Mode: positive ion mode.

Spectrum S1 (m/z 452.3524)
450.2860 26
450.1913 25
429.0166 31
399.2326 27
397.3168 47
395.2041 24
379.1403 27
378.1422 39
377.1376 37
355.2578 65
354.2909 33
354.2497 177
353.2475 999 C24H33O2+ (C6H13N lost)
349.8009 38
327.0811 43
313.2763 174 C22H35N+•
297.1791 35
286.2375 35
285.1395 47
282.2794 44 C18H36NO+ (C12H10O lost)
275.0543 56
259.1709 24
251.0920 54
236.1125 42
229.0623 47
209.0908 40
203.1563 44
191.1436 127 C13H19O+
What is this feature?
Ion formula probably C30H46NO2+. A better scan would help confirm this. Confidence 0.76. Retention time: 6.4 min.

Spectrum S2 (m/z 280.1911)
280.1912 539 C16H26NO3+ precursor
261.1371 35
233.0757 24
225.1323 282
224.1286 999 C12H18NO3+ (C4H8 lost)
215.0930 25
202.8402 20
197.0968 25
194.0815 68 C10H12NO3+ (C6H14 lost)
Annotation?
C16H26NO3+; most likely C16H25NO3 as [M+H]+. No structure assigned. A better scan would help confirm this. Confidence 0.71. Retention time: 6.5 min.

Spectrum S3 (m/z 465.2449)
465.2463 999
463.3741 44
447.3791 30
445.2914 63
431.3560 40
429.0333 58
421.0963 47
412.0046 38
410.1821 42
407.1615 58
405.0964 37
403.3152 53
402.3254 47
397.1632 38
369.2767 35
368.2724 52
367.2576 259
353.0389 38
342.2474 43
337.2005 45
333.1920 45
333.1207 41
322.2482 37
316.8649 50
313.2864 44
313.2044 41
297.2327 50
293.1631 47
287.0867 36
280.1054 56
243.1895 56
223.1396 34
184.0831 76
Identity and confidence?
No confident match or formula. Retention time: 6.6 min.

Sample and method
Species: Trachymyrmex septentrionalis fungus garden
MS platform: maXis
Run details: material: fungus garden; method: C18 reversed phase, ESI, maXis Q-TOF; extract: dichloromethane/methanol
Study: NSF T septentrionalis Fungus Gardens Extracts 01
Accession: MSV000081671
